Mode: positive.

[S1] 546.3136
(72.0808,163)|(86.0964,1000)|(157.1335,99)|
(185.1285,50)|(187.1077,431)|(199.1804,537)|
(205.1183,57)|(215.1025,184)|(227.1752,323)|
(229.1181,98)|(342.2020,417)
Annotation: Best ion formula, uncertain: C24H44N5O9+. RT = 186 s.
Possible structures for C24H43N5O9 [M+H]+ (probability): CCC(C)C(N)C(=O)NC(CC(C)C)C(=O)NC(CC(=O)O)C(=O)NC(C(=O)NC(CO)C(=O)O)C(C)C (in silico) 0.11; CC(C)CC(NC(=O)C(CC(C)C)NC(=O)C(NC(=O)C(N)CC(=O)O)C(C)C)C(=O)NC(CO)C(=O)O 0.05; CCC(C)C(NC(=O)C(CC(C)C)NC(=O)C(CC(=O)O)NC(=O)C(NC(=O)C(N)CO)C(C)C)C(=O)O 0.04; CC(C)CC(N)C(=O)NC(CC(C)C)C(=O)NC(CC(=O)O)C(=O)NC(CO)C(=O)NC(C(=O)O)C(C)C (in silico) 0.03; something else 0.77
Peak formulas, by exact mass: m/z 72.0808 C4H10N+; m/z 86.0964 C5H12N+; m/z 157.1335 C8H17N2O+; m/z 185.1285 C9H17N2O2+; m/z 187.1077 C8H15N2O3+; m/z 199.1804 C11H23N2O+; m/z 205.1183 C8H17N2O4+; m/z 215.1025 C9H15N2O4+; m/z 227.1752 C12H23N2O2+; m/z 229.1181 C10H17N2O4+; m/z 342.2020 C16H28N3O5+

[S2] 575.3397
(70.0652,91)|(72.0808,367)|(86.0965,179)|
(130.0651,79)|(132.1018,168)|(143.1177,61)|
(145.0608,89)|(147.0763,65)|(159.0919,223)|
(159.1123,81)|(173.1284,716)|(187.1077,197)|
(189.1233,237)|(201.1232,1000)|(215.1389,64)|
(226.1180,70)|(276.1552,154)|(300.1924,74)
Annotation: C25H47N6O9+; most likely C25H46N6O9 as [M+H]+. No structure assigned. RT = 187 s.
Possible structures for C25H46N6O9 [M+H]+ (probability): CCC(C)C(NC(=O)C(CO)NC(=O)CNC(=O)C(NC(=O)C(CO)NC(=O)C(N)C(C)C)C(C)CC)C(=O)O (in silico) 0.11; something else 0.89
Peak formulas, by exact mass: m/z 70.0652 C4H8N+; m/z 72.0808 C4H10N+; m/z 86.0965 C5H12N+; m/z 130.0651 C9H8N+; m/z 132.1018 C6H14NO2+; m/z 143.1177 C7H15N2O+; m/z 145.0608 C5H9N2O3+; m/z 147.0763 C5H11N2O3+; m/z 159.0919 C10H11N2+; m/z 159.1123 C7H15N2O2+; m/z 173.1284 C8H17N2O2+; m/z 187.1077 C8H15N2O3+; m/z 189.1233 C8H17N2O3+; m/z 201.1232 C9H17N2O3+; m/z 215.1389 C10H19N2O3+; m/z 226.1180 C10H16N3O3+; m/z 276.1552 C11H22N3O5+; m/z 300.1924 C14H26N3O4+

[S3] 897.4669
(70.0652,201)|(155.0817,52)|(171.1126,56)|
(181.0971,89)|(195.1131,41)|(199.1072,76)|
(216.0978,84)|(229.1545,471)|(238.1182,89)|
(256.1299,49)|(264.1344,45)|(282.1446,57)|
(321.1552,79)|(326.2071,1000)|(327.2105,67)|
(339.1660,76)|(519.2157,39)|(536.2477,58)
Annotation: By mass alone: 171.1126 C8H15N2O2+, 155.0817 C7H11N2O2+, 70.0652 C4H8N+. Commonly read as 70.0652 (proline immonium), though other structures fit. No confident formula. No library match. RT = 187 s

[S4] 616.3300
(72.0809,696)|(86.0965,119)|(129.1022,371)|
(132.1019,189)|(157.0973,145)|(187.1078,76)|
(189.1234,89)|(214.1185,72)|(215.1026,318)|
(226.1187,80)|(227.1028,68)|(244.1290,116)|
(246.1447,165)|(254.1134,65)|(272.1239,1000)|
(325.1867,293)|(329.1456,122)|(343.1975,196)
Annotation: Best ion formula, uncertain: C26H46N7O10+. Another ion of the same compound would help confirm this. RT = 188 s.
Peak formulas, by exact mass: m/z 72.0809 C4H10N+; m/z 86.0965 C5H12N+; m/z 129.1022 C6H13N2O+; m/z 132.1019 C6H14NO2+; m/z 157.0973 C7H13N2O2+; m/z 187.1078 C8H15N2O3+; m/z 189.1234 C8H17N2O3+; m/z 214.1185 C9H16N3O3+; m/z 215.1026 C9H15N2O4+; m/z 226.1187 C10H16N3O3+; m/z 227.1028 C10H15N2O4+; m/z 244.1290 C10H18N3O4+; m/z 246.1447 C10H20N3O4+; m/z 254.1134 C11H16N3O4+; m/z 272.1239 C11H18N3O5+; m/z 325.1867 C15H25N4O4+; m/z 329.1456 C13H21N4O6+; m/z 343.1975 C15H27N4O5+

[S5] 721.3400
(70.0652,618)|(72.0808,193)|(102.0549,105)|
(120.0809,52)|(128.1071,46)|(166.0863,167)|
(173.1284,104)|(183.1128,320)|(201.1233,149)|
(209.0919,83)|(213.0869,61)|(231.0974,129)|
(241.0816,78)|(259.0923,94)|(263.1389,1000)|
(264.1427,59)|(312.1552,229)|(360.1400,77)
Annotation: By mass alone: 173.1284 C8H17N2O2+, 166.0863 C9H12NO2+, 120.0809 C8H10N+, 102.0549 C4H8NO2+, 72.0808 C4H10N+, 70.0652 C4H8N+. Commonly read as 70.0652 (proline immonium), though other structures fit. Tentative formulas, best first: C33H49N6O12+ (score 0.16, explains 100%). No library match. RT = 188 s

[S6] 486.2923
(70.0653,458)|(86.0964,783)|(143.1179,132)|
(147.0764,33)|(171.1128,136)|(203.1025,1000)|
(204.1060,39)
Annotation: Best ion formula, uncertain: C22H40N5O7+. Another ion of the same compound would help confirm this. RT = 190 s.
Peak formulas, by exact mass: m/z 70.0653 C4H8N+; m/z 86.0964 C5H12N+; m/z 143.1179 C7H15N2O+; m/z 171.1128 C8H15N2O2+; m/z 203.1025 C8H15N2O4+

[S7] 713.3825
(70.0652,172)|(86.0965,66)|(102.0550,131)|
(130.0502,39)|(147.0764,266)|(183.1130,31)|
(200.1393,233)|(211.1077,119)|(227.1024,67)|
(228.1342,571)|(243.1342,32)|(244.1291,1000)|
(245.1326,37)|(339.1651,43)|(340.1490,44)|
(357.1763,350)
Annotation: By mass alone: 147.0764 C5H11N2O3+, 102.0550 C4H8NO2+, 86.0965 C5H12N+, 70.0652 C4H8N+. Commonly read as 70.0652 (proline immonium), though other structures fit. No confident formula. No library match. RT = 190 s

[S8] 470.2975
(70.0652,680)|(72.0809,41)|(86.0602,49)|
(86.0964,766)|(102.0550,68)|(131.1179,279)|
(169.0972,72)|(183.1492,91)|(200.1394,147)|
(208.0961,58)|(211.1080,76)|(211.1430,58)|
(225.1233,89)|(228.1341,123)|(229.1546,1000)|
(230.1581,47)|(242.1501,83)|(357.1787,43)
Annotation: Tentatively CCC(C)C(NC(=O)C1CCCN1C(=O)C(CCC(N)=O)NC(=O)C(N)CC(C)C)C(=O)O or a related isomer (C22H39N5O6, [M+H]+). RT = 191 s.
Peak formulas, by exact mass: m/z 70.0652 C4H8N+; m/z 72.0809 C4H10N+; m/z 86.0602 C4H8NO+; m/z 86.0964 C5H12N+; m/z 102.0550 C4H8NO2+; m/z 131.1179 C6H15N2O+; m/z 169.0972 C8H13N2O2+; m/z 183.1492 C10H19N2O+; m/z 200.1394 C9H18N3O2+; m/z 208.0961 C11H14NO3+; m/z 211.1080 C10H15N2O3+; m/z 225.1233 C11H17N2O3+; m/z 228.1341 C10H18N3O3+; m/z 229.1546 C11H21N2O3+; m/z 242.1501 C11H20N3O3+

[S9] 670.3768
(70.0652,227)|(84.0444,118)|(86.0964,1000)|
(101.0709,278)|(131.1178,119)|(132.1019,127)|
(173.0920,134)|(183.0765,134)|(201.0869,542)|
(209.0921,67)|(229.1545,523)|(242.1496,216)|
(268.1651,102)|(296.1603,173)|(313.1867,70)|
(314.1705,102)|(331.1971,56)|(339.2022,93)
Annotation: Best ion formula, uncertain: C30H52N7O10+. RT = 192 s.
Peak formulas, by exact mass: m/z 70.0652 C4H8N+; m/z 84.0444 C4H6NO+; m/z 86.0964 C5H12N+; m/z 101.0709 C4H9N2O+; m/z 131.1178 C6H15N2O+; m/z 132.1019 C6H14NO2+; m/z 173.0920 C7H13N2O3+; m/z 183.0765 C8H11N2O3+; m/z 201.0869 C8H13N2O4+; m/z 209.0921 C10H13N2O3+; m/z 229.1545 C11H21N2O3+; m/z 242.1496 C11H20N3O3+; m/z 268.1651 C13H22N3O3+; m/z 296.1603 C14H22N3O4+; m/z 313.1867 C14H25N4O4+; m/z 314.1705 C14H24N3O5+; m/z 331.1971 C14H27N4O5+

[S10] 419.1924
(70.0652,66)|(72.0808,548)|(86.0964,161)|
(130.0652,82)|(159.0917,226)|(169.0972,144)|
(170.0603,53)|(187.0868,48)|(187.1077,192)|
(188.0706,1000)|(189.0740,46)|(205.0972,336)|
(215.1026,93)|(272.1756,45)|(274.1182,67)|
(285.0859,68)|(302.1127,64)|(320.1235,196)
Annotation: Tentatively CC(C)C(N)C(=O)NC(CC(=O)O)C(=O)NC(Cc1c[nH]c2ccccc12)C(=O)O or a related isomer (C20H26N4O6, [M+H]+). Likely class: Polypeptides. RT = 192 s.
Possible structures for C20H26N4O6 [M+H]+ (probability): CC(C)C(N)C(=O)NC(CC(=O)O)C(=O)NC(Cc1c[nH]c2ccccc12)C(=O)O 0.42; something else 0.58
Peak formulas, by exact mass: m/z 70.0652 C4H8N+; m/z 72.0808 C4H10N+; m/z 86.0964 C5H12N+; m/z 130.0652 C9H8N+; m/z 159.0917 C10H11N2+; m/z 169.0972 C8H13N2O2+; m/z 170.0603 C11H8NO+; m/z 187.0868 C11H11N2O+; m/z 187.1077 C8H15N2O3+; m/z 188.0706 C11H10NO2+; m/z 205.0972 C11H13N2O2+; m/z 215.1026 C9H15N2O4+; m/z 272.1756 C16H22N3O+; m/z 274.1182 C14H16N3O3+; m/z 285.0859 C15H13N2O4+; m/z 302.1127 C15H16N3O4+; m/z 320.1235 C15H18N3O5+ (loss of C5H9NO)

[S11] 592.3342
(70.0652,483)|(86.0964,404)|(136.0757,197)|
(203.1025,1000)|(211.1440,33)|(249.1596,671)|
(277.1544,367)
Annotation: Best ion formula, uncertain: C29H46N5O8+. RT = 193 s.
Possible structures for C29H45N5O8 [M+H]+ (probability): Gluten exorphin C, CCC(C)C(NC(=O)C1CCCN1C(=O)C(N)Cc1ccc(O)cc1)C(=O)NC(CO)C(=O)NC(CC(C)C)C(=O)O 0.13; CC(C)CC(N)C(=O)NC(Cc1ccc(O)cc1)C(=O)N1CCCC1C(=O)NC(CC(C)C)C(=O)NC(CO)C(=O)O 0.07; CC(C)CC(NC(=O)C1CCCN1C(=O)C(N)C(C)C)C(=O)NC(Cc1ccc(O)cc1)C(=O)NC(C(=O)O)C(C)O 0.04; something else 0.76
Peak formulas, by exact mass: m/z 70.0652 C4H8N+; m/z 86.0964 C5H12N+; m/z 136.0757 C8H10NO+; m/z 203.1025 C8H15N2O4+; m/z 249.1596 C14H21N2O2+; m/z 277.1544 C15H21N2O3+

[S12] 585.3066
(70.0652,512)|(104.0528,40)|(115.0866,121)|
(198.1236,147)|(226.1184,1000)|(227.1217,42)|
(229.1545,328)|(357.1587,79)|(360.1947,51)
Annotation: C26H45N6O7S+; most likely C26H44N6O7S as [M+H]+. No structure assigned. RT = 196 s.
Possible structures for C26H44N6O7S [M+H]+ (probability): CSCCC(NC(=O)C1CCCN1C(=O)C(N)CCC(N)=O)C(=O)N1CCCC1C(=O)NC(CC(C)C)C(=O)O (in silico) 0.08; CSCCC(N)C(=O)N1CCCC1C(=O)N1CCCC1C(=O)NC(CCC(N)=O)C(=O)NC(CC(C)C)C(=O)O (in silico) 0.06; something else 0.86
Peak formulas, by exact mass: m/z 70.0652 C4H8N+; m/z 115.0866 C5H11N2O+; m/z 198.1236 C9H16N3O2+; m/z 226.1184 C10H16N3O3+; m/z 229.1545 C11H21N2O3+; m/z 357.1587 C15H25N4O4S+

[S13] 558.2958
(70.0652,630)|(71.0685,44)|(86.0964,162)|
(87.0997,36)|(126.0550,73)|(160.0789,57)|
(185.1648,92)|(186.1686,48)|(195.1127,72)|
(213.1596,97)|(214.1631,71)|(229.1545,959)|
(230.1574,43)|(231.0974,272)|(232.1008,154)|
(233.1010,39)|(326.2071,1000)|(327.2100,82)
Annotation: By mass alone: 126.0550 C6H8NO2+, 86.0964 C5H12N+, 70.0652 C4H8N+. Commonly read as 86.0964 (leucine or isoleucine immonium), 70.0652 (proline immonium), though other structures fit. No confident formula. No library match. RT = 197 s

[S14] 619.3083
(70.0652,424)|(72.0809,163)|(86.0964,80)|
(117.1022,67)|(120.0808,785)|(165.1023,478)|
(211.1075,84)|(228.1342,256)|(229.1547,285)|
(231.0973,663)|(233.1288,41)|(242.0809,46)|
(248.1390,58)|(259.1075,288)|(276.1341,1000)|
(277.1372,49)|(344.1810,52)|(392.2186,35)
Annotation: C29H43N6O9+; most likely C29H42N6O9 as [M+H]+. No structure assigned. RT = 198 s.
Possible structures for C29H42N6O9 [M+H]+ (probability): CC(C)CC(NC(=O)C(Cc1ccccc1)NC(=O)C(N)CCC(N)=O)C(=O)N1CCCC1C(=O)NC(CC(=O)O)C(=O)O (in silico) 0.05; CCC(C)C(NC(=O)C(Cc1ccccc1)NC(=O)C(N)CCC(N)=O)C(=O)N1CCCC1C(=O)NC(CC(=O)O)C(=O)O (in silico) 0.04; CC(C)C(N)C(=O)N1CCCC1C(=O)NC(Cc1ccccc1)C(=O)NC(CCC(N)=O)C(=O)NC(CCC(=O)O)C(=O)O 0.04; something else 0.87
Peak formulas, by exact mass: m/z 70.0652 C4H8N+; m/z 72.0809 C4H10N+; m/z 86.0964 C5H12N+; m/z 117.1022 C5H13N2O+; m/z 120.0808 C8H10N+; m/z 165.1023 C9H13N2O+; m/z 211.1075 C10H15N2O3+; m/z 228.1342 C10H18N3O3+; m/z 229.1547 C11H21N2O3+; m/z 231.0973 C9H15N2O5+; m/z 233.1288 C13H17N2O2+; m/z 242.0809 C14H12NO3+; m/z 248.1390 C13H18N3O2+; m/z 259.1075 C14H15N2O3+; m/z 276.1341 C14H18N3O3+; m/z 344.1810 C15H26N3O6+

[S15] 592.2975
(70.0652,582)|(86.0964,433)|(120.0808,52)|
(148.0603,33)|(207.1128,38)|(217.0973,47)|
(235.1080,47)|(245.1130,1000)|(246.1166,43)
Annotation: Best ion formula, uncertain: C28H42N5O9+. RT = 199 s.
Peak formulas, by exact mass: m/z 70.0652 C4H8N+; m/z 86.0964 C5H12N+; m/z 120.0808 C8H10N+; m/z 217.0973 C12H13N2O2+; m/z 235.1080 C12H15N2O3+; m/z 245.1130 C10H17N2O5+

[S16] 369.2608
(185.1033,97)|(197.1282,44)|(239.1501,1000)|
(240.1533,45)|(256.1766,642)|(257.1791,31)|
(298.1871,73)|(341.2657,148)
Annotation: Precursor loses CO to 341.2657. No confident formula. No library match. RT = 199 s

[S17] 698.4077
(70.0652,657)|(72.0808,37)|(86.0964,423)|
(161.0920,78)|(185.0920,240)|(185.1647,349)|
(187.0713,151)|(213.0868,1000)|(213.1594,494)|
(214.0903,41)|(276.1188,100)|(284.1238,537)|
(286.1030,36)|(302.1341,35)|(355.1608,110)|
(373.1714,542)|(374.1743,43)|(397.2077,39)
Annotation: Best ion formula, uncertain: C32H56N7O10+. RT = 199 s.
Peak formulas, by exact mass: m/z 70.0652 C4H8N+; m/z 86.0964 C5H12N+; m/z 161.0920 C6H13N2O3+; m/z 185.0920 C8H13N2O3+; m/z 185.1647 C10H21N2O+; m/z 187.0713 C7H11N2O4+; m/z 213.0868 C9H13N2O4+; m/z 213.1594 C11H21N2O2+; m/z 276.1188 C10H18N3O6+; m/z 284.1238 C12H18N3O5+; m/z 373.1714 C15H25N4O7+

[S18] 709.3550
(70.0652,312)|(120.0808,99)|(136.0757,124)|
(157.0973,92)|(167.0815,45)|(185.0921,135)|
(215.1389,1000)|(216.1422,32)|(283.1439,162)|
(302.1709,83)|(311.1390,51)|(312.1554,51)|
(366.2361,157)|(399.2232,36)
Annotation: By mass alone: 157.0973 C7H13N2O2+, 136.0757 C8H10NO+, 120.0808 C8H10N+, 70.0652 C4H8N+. Commonly read as 70.0652 (proline immonium), though other structures fit. Tentative formulas, best first: C36H49N6O9+ (score 0.09, explains 93%). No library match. RT = 200 s

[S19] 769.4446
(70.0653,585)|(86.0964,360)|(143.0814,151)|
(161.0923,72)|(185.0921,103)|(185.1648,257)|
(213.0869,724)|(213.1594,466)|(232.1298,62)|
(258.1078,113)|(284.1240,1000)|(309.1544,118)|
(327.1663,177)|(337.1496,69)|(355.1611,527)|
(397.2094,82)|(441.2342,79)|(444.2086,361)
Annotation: By mass alone: 161.0923 C6H13N2O3+, 143.0814 C6H11N2O2+, 86.0964 C5H12N+, 70.0653 C4H8N+. Commonly read as 86.0964 (leucine or isoleucine immonium), 70.0653 (proline immonium), though other structures fit. No confident formula. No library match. RT = 200 s

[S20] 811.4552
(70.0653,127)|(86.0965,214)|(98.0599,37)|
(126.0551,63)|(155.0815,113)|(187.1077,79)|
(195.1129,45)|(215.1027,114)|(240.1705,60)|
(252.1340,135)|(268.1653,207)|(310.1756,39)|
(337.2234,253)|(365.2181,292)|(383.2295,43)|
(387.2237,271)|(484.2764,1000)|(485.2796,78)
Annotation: By mass alone: 155.0815 C7H11N2O2+, 126.0551 C6H8NO2+, 86.0965 C5H12N+, 70.0653 C4H8N+. Commonly read as 86.0965 (leucine or isoleucine immonium), though other structures fit. No confident formula. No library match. RT = 201 s

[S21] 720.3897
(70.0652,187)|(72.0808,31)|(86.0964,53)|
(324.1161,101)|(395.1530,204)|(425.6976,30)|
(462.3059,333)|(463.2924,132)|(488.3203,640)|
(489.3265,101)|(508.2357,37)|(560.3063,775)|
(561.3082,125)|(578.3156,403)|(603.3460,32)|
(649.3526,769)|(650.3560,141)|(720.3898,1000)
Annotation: By mass alone: 86.0964 C5H12N+, 70.0652 C4H8N+. Commonly read as 70.0652 (proline immonium), though other structures fit. No confident formula. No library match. RT = 201 s

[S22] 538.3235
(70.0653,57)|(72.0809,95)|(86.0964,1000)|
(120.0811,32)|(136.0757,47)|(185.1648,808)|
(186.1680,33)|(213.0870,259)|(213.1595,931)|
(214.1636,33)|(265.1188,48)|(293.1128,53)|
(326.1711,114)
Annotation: Best ion formula, uncertain: C26H44N5O7+. RT = 201 s.
Peak formulas, by exact mass: m/z 70.0653 C4H8N+; m/z 72.0809 C4H10N+; m/z 86.0964 C5H12N+; m/z 136.0757 C8H10NO+; m/z 185.1648 C10H21N2O+; m/z 213.0870 C9H13N2O4+; m/z 213.1595 C11H21N2O2+; m/z 265.1188 C13H17N2O4+; m/z 293.1128 C14H17N2O5+; m/z 326.1711 C15H24N3O5+

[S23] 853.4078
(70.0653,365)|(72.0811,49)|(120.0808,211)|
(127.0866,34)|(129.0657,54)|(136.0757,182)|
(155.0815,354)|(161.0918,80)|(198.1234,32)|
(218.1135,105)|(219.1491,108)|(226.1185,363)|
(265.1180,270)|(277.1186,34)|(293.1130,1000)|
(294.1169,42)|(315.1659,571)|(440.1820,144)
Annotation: Best ion formula, uncertain: C41H57N8O12+. RT = 202 s.
Peak formulas, by exact mass: m/z 70.0653 C4H8N+; m/z 72.0811 C4H10N+; m/z 120.0808 C8H10N+; m/z 129.0657 C5H9N2O2+; m/z 136.0757 C8H10NO+; m/z 155.0815 C7H11N2O2+; m/z 161.0918 C6H13N2O3+; m/z 218.1135 C8H16N3O4+; m/z 219.1491 C13H19N2O+; m/z 226.1185 C10H16N3O3+; m/z 265.1180 C13H17N2O4+; m/z 293.1130 C14H17N2O5+; m/z 315.1659 C13H23N4O5+

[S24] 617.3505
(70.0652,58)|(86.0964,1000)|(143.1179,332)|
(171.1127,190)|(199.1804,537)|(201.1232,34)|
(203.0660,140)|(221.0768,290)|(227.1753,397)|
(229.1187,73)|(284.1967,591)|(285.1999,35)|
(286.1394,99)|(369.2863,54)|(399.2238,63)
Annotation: C27H49N6O10+; most likely C27H48N6O10 as [M+H]+. No structure assigned. RT = 202 s.
Peak formulas, by exact mass: m/z 70.0652 C4H8N+; m/z 86.0964 C5H12N+; m/z 143.1179 C7H15N2O+; m/z 171.1127 C8H15N2O2+; m/z 199.1804 C11H23N2O+; m/z 203.0660 C7H11N2O5+; m/z 221.0768 C7H13N2O6+; m/z 227.1753 C12H23N2O2+; m/z 284.1967 C14H26N3O3+; m/z 286.1394 C12H20N3O5+; m/z 369.2863 C19H37N4O3+; m/z 399.2238 C18H31N4O6+

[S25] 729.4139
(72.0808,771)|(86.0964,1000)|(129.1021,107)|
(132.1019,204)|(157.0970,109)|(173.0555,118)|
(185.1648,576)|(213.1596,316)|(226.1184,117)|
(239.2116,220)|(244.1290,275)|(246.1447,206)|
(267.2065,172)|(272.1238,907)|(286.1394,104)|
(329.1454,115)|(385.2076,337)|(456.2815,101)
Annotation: By mass alone: 173.0555 C6H9N2O4+, 157.0970 C7H13N2O2+, 132.1019 C6H14NO2+, 129.1021 C6H13N2O+, 86.0964 C5H12N+, 72.0808 C4H10N+. Commonly read as 86.0964 (leucine or isoleucine immonium), though other structures fit. No confident formula. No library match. RT = 204 s

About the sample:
Source given for the study: Mammalia
Mass spectrometer: Q Exactive
Study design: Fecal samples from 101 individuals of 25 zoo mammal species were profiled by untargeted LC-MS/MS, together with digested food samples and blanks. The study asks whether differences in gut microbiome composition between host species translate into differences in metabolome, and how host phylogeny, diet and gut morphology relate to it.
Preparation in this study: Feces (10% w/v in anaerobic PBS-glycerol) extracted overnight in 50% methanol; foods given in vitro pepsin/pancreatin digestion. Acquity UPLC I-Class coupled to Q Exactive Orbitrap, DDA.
Extract: 50% methanol
Method: LC-MS/MS, Q Exactive, DDA
Material: in vitro digested food
Project: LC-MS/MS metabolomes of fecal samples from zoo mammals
Keywords: Feces
Repository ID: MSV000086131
